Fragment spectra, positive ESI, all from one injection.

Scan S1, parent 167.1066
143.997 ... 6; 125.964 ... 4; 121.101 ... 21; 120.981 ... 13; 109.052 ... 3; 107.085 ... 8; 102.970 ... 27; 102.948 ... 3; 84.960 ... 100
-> Tentative composition C10H15O2+. Some main peaks are unassigned, so the spectrum may be mixed. Elutes at 2.6 min.

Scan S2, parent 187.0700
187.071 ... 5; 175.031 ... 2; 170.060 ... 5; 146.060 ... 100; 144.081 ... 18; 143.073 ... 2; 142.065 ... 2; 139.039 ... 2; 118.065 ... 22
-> Small ions: 118.065 C8H8N+. Formula: undetermined. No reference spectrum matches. Elutes at 1.1 min.

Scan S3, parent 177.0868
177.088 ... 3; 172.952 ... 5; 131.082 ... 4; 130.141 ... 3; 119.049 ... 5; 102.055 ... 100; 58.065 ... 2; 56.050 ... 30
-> Likely Ethylenediaminediacetic acid, O=C(O)CNCCNCC(=O)O (C6H12N2O4, [M+H]+). Likely class: Carboxylic acids and derivatives. Elutes at 1.2 min.
Candidates for C6H12N2O4 [M+H]+, with the chance of each: Ethylenediaminediacetic acid, O=C(O)CNCCNCC(=O)O, p=0.72 | 2-[2-aminoethyl(carboxymethyl)amino]acetic acid, NCCN(CC(=O)O)CC(=O)O, p=0.11 | not listed, p=0.17
Assigned peaks: 177.088 precursor | 131.082 C5H11N2O2+ (loss of CH2O2) | 102.055 C4H8NO2+ from *CCNCC(=O)O | 56.050 C3H6N+ (loss of C3H7NO4)

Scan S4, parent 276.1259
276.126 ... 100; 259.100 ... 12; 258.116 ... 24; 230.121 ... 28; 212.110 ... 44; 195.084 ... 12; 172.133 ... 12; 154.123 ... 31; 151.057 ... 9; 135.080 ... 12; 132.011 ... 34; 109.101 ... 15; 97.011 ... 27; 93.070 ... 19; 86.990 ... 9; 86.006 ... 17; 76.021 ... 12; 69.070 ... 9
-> [M+H]+ of C12H21NO4S; best candidate, uncertain: 2-(7-carboxyheptyl)-1,3-thiazolidine-4-carboxylic acid, O=C(O)CCCCCCCC1NC(C(=O)O)CS1. Likely class: Carboxylic acids and derivatives. Elutes at 2.8 min.
Candidates for C12H21NO4S [M+H]+, with the chance of each: 2-(7-carboxyheptyl)-1,3-thiazolidine-4-carboxylic acid, O=C(O)CCCCCCCC1NC(C(=O)O)CS1, p=0.68 | not listed, p=0.32
Assigned peaks: 276.126 precursor | 259.100 C12H19O4S+ (loss of NH3) | 258.116 C12H20NO3S+ (loss of H2O) | 230.121 C11H20NO2S+ (loss of CH2O2) | 212.110 C11H18NOS+ (loss of CH2O2 + H2O) | 195.084 C11H15OS+ (loss of CH7NO3) | 172.133 C9H18NO2+ (loss of C3H4O2S) | 154.123 C9H16NO+ (loss of C3H6O3S) | 151.057 C9H11S+ (loss of C3H11NO4) | 135.080 C9H11O+ (loss of C3H11NO3S) | 132.011 C4H6NO2S+ (loss of C8H16O2) | 109.101 C8H13+ (loss of C4H9NO4S) | 97.011 C5H5S+ (loss of C7H17NO4) | 93.070 C7H9+ (loss of C5H13NO4S) | 86.990 C3H3OS+ (loss of C9H19NO3) | 86.006 C3H4NS+ (loss of C9H18O4) | 76.021 C2H6NS+ | 69.070 C5H9+

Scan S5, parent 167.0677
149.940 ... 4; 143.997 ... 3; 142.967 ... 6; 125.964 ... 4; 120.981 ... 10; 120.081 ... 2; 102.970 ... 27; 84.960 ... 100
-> Likely inorganic or metal-containing ion. Elutes at 1.4 min.

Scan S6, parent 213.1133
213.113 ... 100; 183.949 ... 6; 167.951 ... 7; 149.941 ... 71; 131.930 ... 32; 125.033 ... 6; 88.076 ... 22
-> Likely inorganic or metal-containing ion. Elutes at 2.4 min.

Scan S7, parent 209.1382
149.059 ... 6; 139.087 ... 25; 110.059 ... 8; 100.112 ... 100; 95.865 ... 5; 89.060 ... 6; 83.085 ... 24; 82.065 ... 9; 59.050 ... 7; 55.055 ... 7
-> The ion is C9H21O5+. Some main peaks are unassigned, so the spectrum may be mixed. Elutes at 1.3 min.

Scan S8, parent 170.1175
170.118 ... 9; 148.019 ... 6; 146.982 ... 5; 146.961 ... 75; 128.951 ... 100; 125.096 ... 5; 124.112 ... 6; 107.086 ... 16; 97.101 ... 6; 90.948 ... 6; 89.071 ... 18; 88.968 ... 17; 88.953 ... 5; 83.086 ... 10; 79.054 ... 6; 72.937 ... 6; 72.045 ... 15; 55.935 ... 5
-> The ion is C9H16NO2+. Some main peaks are unassigned, so the spectrum may be mixed. Elutes at 2.6 min.

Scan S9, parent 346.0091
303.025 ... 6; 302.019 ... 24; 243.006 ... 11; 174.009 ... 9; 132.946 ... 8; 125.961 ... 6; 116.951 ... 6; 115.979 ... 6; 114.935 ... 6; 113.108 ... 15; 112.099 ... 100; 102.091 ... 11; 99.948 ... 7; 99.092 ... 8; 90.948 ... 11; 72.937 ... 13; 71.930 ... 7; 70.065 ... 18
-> Neutral losses: CO2 to 302.019. Small ions: 113.108 C6H13N2+, 102.091 C5H12NO+, 99.092 C5H11N2+, 70.065 C4H8N+. Formula: undetermined. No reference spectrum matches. Elutes at 1.1 min.

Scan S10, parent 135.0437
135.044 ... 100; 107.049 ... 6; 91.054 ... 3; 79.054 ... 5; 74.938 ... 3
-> Ion C8H7O2+, likely [M+H]+ of C8H6O2; structure open. Elutes at 2.4 min.
Candidates for C8H6O2 [M+H]+, with the chance of each: Phthalaldehyde, O=Cc1ccccc1C=O, p=0.41 | 3H-cyclopenta[c]pyran-1-one, O=C1OCC=C2C=CC=C12, p=0.05 | 1,4-dihydropentalene-2,5-dione, O=C1C=C2CC(=O)C=C2C1, p=0.04 | not listed, p=0.50
Assigned peaks: 135.044 precursor | 107.049 C7H7O+ (loss of CO) | 91.054 C7H7+ (loss of CO2) | 79.054 C6H7+ (loss of C2O2)

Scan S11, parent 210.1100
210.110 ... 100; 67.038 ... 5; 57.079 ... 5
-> Tentative composition C9H17NNaO3+. Another ion of the same compound would help confirm this. Elutes at 2.6 min.

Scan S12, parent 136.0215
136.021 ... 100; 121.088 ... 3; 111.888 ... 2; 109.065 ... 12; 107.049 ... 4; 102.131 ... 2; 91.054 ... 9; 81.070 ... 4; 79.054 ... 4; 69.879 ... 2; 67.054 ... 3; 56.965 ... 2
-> Formula: undetermined. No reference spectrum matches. Elutes at 2.5 min.

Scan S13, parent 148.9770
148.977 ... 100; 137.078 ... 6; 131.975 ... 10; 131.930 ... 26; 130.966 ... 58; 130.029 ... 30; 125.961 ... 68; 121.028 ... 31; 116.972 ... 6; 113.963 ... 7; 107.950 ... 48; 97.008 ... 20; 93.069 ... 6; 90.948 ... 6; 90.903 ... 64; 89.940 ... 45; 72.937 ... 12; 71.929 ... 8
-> Likely inorganic or metal-containing ion. Elutes at 1.8 min.

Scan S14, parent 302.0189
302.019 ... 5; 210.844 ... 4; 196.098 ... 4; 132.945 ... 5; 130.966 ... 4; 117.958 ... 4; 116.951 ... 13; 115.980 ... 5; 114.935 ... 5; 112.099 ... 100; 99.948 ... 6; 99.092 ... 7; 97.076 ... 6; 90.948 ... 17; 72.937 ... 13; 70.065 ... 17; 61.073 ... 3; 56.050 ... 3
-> Small ions: 99.092 C5H11N2+, 97.076 C5H9N2+, 70.065 C4H8N+. Formula: undetermined. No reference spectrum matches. Elutes at 1.6 min.

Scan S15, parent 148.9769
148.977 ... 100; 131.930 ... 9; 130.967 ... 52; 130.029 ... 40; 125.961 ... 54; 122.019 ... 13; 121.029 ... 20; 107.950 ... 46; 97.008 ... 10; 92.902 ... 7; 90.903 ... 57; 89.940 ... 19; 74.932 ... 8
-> Likely inorganic or metal-containing ion. Elutes at 2.5 min.

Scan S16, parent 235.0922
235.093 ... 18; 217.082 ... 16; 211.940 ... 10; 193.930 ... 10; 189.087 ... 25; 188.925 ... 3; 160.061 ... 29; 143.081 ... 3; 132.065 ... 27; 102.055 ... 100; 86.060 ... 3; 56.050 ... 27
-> Likely Ethylenediaminetriacetic acid, O=C(O)CNCCN(CC(=O)O)CC(=O)O (C8H14N2O6, [M+H]+). Likely class: Carboxylic acids and derivatives. Elutes at 1.3 min.
Candidates for C8H14N2O6 [M+H]+, with the chance of each: Ethylenediaminetriacetic acid, O=C(O)CNCCN(CC(=O)O)CC(=O)O, p=0.71 | not listed, p=0.29
Assigned peaks: 235.093 precursor | 217.082 C8H13N2O5+ (loss of H2O) | 189.087 C7H13N2O4+ (loss of CH2O2) | 160.061 C6H10NO4+ from *CCN(CC(=O)O)CC(=O)O | 132.065 C5H10NO3+ (loss of C3H5NO3) | 102.055 C4H8NO2+ from *CCNCC(=O)O | 56.050 C3H6N+ (loss of C5H9NO6)

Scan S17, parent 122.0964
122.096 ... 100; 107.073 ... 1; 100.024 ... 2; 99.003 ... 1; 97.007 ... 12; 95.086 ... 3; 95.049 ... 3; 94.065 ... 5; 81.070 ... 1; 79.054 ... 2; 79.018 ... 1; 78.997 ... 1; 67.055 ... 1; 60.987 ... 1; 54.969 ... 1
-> The ion is C8H12N+. Elutes at 2.2 min.

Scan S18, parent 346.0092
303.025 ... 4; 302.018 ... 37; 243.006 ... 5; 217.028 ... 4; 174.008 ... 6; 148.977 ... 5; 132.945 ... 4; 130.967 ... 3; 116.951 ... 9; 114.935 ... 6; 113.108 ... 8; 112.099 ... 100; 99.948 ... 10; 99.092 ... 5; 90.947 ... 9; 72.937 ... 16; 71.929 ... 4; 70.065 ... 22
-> Reads as iron adduct ion (FeC10H14N2O8+). Elutes at 1.6 min.

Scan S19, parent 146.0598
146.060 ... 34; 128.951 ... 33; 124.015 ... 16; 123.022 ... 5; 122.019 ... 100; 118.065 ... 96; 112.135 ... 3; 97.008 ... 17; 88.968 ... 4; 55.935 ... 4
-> The ion is C9H8NO+. This scan alone may not settle the call. Some main peaks are unassigned, so the spectrum may be mixed. Elutes at 1.4 min.

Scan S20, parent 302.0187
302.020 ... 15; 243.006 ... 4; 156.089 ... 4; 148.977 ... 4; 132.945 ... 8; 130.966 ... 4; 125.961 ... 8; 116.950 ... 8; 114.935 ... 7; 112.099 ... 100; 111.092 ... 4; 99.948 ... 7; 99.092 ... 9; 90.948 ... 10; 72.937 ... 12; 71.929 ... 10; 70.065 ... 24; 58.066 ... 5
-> Small ions: 99.092 C5H11N2+, 70.065 C4H8N+. Formula: undetermined. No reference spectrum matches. Elutes at 1.1 min.

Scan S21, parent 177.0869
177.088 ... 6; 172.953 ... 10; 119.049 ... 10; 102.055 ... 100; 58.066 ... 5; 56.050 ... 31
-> Likely Ethylenediaminediacetic acid, O=C(O)CNCCNCC(=O)O (C6H12N2O4, [M+H]+). Likely class: Carboxylic acids and derivatives. Elutes at 1.7 min.
Candidates for C6H12N2O4 [M+H]+, with the chance of each: Ethylenediaminediacetic acid, O=C(O)CNCCNCC(=O)O, p=0.82 | not listed, p=0.18
Assigned peaks: 177.088 precursor | 102.055 C4H8NO2+ from *CCNCC(=O)O | 58.066 C3H8N+ (loss of C3H5NO4) | 56.050 C3H6N+ (loss of C3H7NO4)

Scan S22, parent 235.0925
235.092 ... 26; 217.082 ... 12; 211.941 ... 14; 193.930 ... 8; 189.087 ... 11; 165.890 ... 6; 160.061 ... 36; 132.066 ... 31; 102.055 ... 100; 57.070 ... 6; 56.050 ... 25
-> Likely Ethylenediaminetriacetic acid, O=C(O)CNCCN(CC(=O)O)CC(=O)O (C8H14N2O6, [M+H]+). Likely class: Carboxylic acids and derivatives. Elutes at 1.8 min.
Candidates for C8H14N2O6 [M+H]+, with the chance of each: Ethylenediaminetriacetic acid, O=C(O)CNCCN(CC(=O)O)CC(=O)O, p=0.73 | not listed, p=0.27
Assigned peaks: 235.092 precursor | 217.082 C8H13N2O5+ (loss of H2O) | 189.087 C7H13N2O4+ (loss of CH2O2) | 160.061 C6H10NO4+ from *CCN(CC(=O)O)CC(=O)O | 132.066 C5H10NO3+ (loss of C3H5NO3) | 102.055 C4H8NO2+ from *CCNCC(=O)O | 57.070 C4H9+ (loss of C4H6N2O6) | 56.050 C3H6N+ (loss of C5H9NO6)

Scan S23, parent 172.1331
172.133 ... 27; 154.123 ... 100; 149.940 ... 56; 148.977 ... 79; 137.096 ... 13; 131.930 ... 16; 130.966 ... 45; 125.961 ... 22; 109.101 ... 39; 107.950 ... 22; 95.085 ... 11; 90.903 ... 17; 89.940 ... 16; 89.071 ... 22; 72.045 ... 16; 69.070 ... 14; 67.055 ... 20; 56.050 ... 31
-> [M+H]+ of C9H17NO2; best candidate, uncertain: gabapentin, NCC1(CC(=O)O)CCCCC1. Some main peaks are unassigned, so the spectrum may be mixed. Elutes at 2.6 min.

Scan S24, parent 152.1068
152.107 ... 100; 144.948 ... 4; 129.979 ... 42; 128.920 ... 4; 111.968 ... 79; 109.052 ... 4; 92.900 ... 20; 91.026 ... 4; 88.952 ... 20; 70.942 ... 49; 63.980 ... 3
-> Likely inorganic or metal-containing ion. Elutes at 1.6 min.

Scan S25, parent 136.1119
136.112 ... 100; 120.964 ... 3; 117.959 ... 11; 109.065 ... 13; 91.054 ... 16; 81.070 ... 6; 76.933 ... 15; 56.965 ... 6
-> The ion is C9H14N+. This scan alone may not settle the call. Elutes at 1.3 min.

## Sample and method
Sample origin: Homo sapiens
MS platform: Q Exactive
Run details: method: C18 positive mode Q Exactive; sampling clock time: 5:20; material: blood plasma; time: Visit2; clinical group: sleep deprivation; extract: methanol-water (4:1)
Title: ONR Primary - Human-Plasma
Tags: GNPS, metabolomics, sleep, humans
